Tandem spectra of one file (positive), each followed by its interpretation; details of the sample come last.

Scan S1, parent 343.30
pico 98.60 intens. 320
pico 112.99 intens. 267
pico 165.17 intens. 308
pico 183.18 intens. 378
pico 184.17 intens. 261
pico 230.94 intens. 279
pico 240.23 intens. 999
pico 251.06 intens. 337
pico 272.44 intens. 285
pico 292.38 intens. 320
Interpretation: Tentative composition C19H39N2O3+. A better scan would help confirm this. It comes off at 334 s.

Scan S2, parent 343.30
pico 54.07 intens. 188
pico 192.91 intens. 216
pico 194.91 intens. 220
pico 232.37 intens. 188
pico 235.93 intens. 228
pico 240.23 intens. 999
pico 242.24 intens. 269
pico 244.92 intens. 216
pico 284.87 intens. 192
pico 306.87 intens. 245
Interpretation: Tentative composition C19H39N2O3+. A better scan would help confirm this. It comes off at 332 s.

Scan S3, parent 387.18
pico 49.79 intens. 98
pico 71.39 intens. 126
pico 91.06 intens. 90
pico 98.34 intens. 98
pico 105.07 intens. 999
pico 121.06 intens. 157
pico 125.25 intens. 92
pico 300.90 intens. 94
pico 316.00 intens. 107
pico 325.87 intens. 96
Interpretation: Tentative composition C22H27O6+. A better scan would help confirm this. Confidence 0.63. It comes off at 351 s.
Ranked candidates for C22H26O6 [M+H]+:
0.24 Cc1ccc(C2OC3COC(c4ccc(C)cc4)OC3C(C(O)CO)O2)cc1
0.04 Cc1ccc(C2OC3COC(c4ccccc4C)OC3C(C(O)CO)O2)cc1
0.04 Cc1cccc(C2OC3COC(c4cccc(C)c4)OC3C(C(O)CO)O2)c1
0.68 not listed

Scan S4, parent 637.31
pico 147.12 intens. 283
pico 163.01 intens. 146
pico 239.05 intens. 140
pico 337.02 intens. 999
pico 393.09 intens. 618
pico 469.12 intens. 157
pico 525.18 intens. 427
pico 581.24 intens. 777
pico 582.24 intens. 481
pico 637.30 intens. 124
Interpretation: Tentative composition C33H46N2NaO9+. This spectrum alone may not be enough to confirm it. Confidence 0.51. It comes off at 476 s.

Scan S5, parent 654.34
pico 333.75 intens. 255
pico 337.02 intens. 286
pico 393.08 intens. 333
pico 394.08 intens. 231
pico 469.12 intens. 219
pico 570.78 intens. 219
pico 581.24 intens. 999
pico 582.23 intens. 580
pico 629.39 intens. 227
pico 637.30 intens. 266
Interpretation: Tentative composition C33H54NO8P2+. This spectrum alone may not be enough to confirm it. Confidence 0.59. It comes off at 477 s.

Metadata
Organism listed for the study: Actinomyces
Mass spectrometer: maXis
Dataset: ICBG Stuffs Upload
Keywords: proteomics
Repository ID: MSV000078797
